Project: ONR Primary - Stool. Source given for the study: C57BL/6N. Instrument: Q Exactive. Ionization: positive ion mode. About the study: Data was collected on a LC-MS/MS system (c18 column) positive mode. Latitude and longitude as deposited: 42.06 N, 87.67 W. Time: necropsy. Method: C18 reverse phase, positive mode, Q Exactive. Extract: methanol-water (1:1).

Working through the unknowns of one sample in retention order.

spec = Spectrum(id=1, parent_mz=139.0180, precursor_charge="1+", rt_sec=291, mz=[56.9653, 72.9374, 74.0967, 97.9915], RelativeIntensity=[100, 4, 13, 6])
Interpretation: Reads as inorganic or metal-containing ion. Estimated probability 0.80.

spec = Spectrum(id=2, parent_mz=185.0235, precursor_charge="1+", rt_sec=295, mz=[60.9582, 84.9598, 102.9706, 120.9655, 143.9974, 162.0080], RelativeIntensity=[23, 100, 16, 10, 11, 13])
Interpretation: Reads as inorganic or metal-containing ion. Estimated probability 0.80.

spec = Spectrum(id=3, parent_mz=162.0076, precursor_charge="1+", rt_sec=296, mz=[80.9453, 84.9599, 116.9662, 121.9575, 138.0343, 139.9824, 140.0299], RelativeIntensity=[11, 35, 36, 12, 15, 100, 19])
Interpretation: Reads as inorganic or metal-containing ion. Estimated probability 0.80.

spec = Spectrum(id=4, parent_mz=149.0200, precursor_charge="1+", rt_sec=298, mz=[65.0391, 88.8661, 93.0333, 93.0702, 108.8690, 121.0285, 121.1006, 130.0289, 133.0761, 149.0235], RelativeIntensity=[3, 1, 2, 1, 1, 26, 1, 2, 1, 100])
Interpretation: Low-mass fragments fit 65.0391 C5H5+.

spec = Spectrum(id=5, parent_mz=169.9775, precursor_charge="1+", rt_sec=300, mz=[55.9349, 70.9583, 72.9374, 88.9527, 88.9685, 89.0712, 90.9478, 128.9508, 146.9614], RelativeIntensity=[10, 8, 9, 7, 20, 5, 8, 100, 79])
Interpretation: Reads as inorganic or metal-containing ion. Estimated probability 0.80.

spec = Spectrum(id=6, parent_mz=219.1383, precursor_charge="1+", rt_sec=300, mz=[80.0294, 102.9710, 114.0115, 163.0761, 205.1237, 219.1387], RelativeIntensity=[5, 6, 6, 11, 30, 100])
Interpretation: Best ion formula, uncertain: C14H19O2+. Estimated probability 0.89.
Ranked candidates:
  2-methoxy-2,5,7,8-tetramethyl-3,4-dihydrochromen-6-ol, COC1(C)CCc2c(C)c(O)c(C)c(C)c2O1 as [M+H-H2O]+: 0.08
  2,2,7-trimethyl-5,8-dimethylidene-3,4-dihydrochromen-6-ol, C=c1c(O)c(C)c(=C)c2c1CCC(C)(C)O2 as [M+H]+: 0.05
  1-(4-methoxy-3,5-dimethylphenyl)pent-4-en-1-one, C=CCCC(=O)c1cc(C)c(OC)c(C)c1 as [M+H]+: 0.04
  not listed: 0.83
Peak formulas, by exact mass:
  m/z 219.1387 precursor
  m/z 205.1237 C13H17O2+ (CH2 lost)
  m/z 163.0761 C10H11O2+ (C4H8 lost)

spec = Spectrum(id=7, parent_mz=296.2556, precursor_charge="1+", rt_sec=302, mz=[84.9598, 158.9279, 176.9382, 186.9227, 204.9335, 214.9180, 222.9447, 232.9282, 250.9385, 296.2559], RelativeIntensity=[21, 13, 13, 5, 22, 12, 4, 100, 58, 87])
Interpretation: Reads as inorganic or metal-containing ion. Estimated probability 0.80.

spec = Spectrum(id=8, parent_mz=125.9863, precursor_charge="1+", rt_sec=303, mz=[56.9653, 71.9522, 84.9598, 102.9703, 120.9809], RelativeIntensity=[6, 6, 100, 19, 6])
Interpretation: Likely calcium adduct ion: CaC3H4NO2+. Estimated probability 0.65.

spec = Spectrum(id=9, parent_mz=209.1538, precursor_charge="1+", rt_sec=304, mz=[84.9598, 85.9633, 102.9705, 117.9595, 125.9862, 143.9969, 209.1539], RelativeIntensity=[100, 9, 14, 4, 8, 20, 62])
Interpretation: Ion formula C13H21O2+; adduct and structure open. A better scan would help confirm this. Some main peaks are unassigned, so the spectrum may be mixed.

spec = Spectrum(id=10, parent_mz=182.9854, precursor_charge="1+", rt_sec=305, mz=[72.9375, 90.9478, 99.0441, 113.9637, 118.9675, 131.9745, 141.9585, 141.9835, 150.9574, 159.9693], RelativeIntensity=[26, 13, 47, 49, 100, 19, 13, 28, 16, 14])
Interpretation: Reads as inorganic or metal-containing ion. Estimated probability 0.80.

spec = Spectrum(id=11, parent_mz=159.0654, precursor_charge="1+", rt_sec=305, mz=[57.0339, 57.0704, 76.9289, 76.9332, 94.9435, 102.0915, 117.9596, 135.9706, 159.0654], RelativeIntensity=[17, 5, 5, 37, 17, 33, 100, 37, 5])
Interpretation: Reads as inorganic or metal-containing ion. Estimated probability 0.80.

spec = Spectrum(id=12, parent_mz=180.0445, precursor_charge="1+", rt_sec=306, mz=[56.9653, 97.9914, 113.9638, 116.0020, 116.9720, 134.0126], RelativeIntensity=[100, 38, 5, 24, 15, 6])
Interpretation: Likely calcium adduct ion: CaC6H10N3O+. Estimated probability 0.94.

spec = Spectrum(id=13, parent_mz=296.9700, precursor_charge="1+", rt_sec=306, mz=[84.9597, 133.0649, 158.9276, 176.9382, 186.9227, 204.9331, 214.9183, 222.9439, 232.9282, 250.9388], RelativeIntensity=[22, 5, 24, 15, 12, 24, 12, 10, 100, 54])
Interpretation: Reads as inorganic or metal-containing ion. Estimated probability 0.80.

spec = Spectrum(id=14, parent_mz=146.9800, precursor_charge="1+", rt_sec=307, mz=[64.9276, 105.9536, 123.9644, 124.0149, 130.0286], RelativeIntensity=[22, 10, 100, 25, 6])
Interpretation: Reads as inorganic or metal-containing ion. A better scan would help confirm this. Estimated probability 0.69.

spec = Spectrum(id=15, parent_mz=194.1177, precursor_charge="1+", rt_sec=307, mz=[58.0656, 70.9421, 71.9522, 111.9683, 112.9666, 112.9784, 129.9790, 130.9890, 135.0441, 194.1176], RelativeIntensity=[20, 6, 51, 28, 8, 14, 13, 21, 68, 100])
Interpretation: Ion C11H16NO2+, likely [M]+ of C11H16NO2; structure open.

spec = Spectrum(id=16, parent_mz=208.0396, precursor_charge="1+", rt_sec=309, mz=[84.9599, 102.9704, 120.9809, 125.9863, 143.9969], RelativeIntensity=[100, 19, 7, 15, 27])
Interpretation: Likely calcium adduct ion: CaC7H10N3O2+. Estimated probability 0.80.

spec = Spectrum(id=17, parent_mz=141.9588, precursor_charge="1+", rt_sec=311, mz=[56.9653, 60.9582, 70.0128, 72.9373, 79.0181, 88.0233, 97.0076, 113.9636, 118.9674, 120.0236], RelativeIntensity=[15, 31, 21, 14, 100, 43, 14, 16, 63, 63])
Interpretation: Reads as inorganic or metal-containing ion. A better scan would help confirm this. Estimated probability 0.78.

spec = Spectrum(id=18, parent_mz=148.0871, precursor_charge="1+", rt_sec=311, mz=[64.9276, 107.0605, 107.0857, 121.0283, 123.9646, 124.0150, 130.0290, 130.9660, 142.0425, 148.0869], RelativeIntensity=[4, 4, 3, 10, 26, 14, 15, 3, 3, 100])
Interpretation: Best ion formula, uncertain: C8H10N3+. A better scan would help confirm this.

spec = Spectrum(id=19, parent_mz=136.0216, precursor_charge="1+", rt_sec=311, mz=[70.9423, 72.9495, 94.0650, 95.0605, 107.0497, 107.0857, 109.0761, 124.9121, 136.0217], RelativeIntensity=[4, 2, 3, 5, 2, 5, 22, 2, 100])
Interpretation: No confident match or formula.

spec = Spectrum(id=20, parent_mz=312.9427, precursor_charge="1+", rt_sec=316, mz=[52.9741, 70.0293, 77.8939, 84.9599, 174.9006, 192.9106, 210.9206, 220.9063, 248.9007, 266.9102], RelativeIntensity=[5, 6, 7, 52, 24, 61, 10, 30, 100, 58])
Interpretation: Reads as inorganic or metal-containing ion. Estimated probability 0.80.

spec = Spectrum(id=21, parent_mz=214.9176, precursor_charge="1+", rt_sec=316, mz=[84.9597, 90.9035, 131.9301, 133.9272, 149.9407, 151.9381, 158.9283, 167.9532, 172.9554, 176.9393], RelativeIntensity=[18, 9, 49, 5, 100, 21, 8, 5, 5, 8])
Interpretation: Reads as inorganic or metal-containing ion. Estimated probability 0.80.

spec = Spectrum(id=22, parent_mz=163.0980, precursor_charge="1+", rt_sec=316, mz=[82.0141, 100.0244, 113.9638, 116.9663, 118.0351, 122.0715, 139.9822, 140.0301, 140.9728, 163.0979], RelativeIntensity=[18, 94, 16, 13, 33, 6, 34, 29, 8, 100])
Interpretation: Best ion formula, uncertain: C8H11N4+. The call may need more than this one scan. Some main peaks are unassigned, so the spectrum may be mixed.

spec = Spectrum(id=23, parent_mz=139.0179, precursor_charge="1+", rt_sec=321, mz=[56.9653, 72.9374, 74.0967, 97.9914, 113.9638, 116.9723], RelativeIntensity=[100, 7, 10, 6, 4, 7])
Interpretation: Reads as inorganic or metal-containing ion. Estimated probability 0.80.

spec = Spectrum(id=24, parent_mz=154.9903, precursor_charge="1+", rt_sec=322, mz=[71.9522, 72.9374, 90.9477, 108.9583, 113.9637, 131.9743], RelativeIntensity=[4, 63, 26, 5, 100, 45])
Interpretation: Reads as inorganic or metal-containing ion. Estimated probability 0.80.

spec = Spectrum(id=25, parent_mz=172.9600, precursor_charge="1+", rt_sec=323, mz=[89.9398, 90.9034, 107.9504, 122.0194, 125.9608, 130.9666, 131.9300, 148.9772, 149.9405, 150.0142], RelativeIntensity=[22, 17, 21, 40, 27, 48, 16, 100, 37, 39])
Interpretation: Reads as inorganic or metal-containing ion. Estimated probability 0.80.

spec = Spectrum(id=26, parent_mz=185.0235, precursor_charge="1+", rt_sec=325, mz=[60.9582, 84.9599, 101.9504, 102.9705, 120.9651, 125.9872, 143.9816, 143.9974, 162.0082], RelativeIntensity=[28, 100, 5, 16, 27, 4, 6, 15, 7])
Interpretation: Reads as inorganic or metal-containing ion. Estimated probability 0.80.

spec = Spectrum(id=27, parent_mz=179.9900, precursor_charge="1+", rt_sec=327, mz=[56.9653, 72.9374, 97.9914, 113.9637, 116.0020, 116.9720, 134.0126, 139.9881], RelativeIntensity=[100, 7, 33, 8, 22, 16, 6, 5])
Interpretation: Reads as inorganic or metal-containing ion. Estimated probability 0.80.

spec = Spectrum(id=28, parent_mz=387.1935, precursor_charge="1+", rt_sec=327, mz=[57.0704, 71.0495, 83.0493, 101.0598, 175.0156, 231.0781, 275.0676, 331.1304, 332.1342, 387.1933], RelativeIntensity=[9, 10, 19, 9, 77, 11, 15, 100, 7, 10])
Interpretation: Best ion formula, uncertain: C21H27N2O5+. Estimated probability 0.75.
Peak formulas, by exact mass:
  m/z 387.1933 precursor
  m/z 331.1304 C17H19N2O5+ (C4H8 lost)
  m/z 275.0676 C13H11N2O5+
  m/z 101.0598 C5H9O2+
  m/z 83.0493 C5H7O+
  m/z 71.0495 C4H7O+
  m/z 57.0704 C4H9+

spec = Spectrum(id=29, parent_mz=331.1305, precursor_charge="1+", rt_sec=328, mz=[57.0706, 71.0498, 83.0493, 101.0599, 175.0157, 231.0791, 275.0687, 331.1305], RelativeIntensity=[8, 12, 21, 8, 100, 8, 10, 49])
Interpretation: Neutral losses: C4H8 to 275.0687. Low-mass fragments fit 71.0498 C4H7O+, 57.0706 C4H9+. Tentative formulas, best first: C20H20NaO3+ 0.17.

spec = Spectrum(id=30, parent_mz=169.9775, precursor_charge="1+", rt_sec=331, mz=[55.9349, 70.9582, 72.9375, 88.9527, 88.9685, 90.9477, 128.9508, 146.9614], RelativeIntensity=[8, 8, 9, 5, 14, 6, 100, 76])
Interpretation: Reads as inorganic or metal-containing ion. Estimated probability 0.80.

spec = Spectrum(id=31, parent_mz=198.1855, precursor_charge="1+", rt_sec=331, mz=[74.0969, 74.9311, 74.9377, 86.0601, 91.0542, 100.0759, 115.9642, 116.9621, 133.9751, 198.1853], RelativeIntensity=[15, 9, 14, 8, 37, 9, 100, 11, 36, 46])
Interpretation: Best ion formula, uncertain: C12H24NO+. A better scan would help confirm this. Some main peaks are unassigned, so the spectrum may be mixed.

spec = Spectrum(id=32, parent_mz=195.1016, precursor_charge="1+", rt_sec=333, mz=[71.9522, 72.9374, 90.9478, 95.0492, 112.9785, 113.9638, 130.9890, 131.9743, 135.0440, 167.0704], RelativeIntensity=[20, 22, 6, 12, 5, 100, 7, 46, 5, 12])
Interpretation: Ion C11H15O3+, likely [M+H]+ of C11H14O3; structure open. Some main peaks are unassigned, so the spectrum may be mixed.

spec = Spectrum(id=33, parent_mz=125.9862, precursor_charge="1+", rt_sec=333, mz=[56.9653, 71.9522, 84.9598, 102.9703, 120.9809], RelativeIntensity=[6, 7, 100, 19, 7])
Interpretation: Likely calcium adduct ion: CaC3H4NO2+. Estimated probability 0.65.

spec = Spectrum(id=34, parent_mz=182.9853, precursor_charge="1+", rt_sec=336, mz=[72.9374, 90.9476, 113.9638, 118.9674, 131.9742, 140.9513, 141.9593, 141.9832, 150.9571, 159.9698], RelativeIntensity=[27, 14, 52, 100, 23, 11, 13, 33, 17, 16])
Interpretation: Reads as inorganic or metal-containing ion. Estimated probability 0.80.
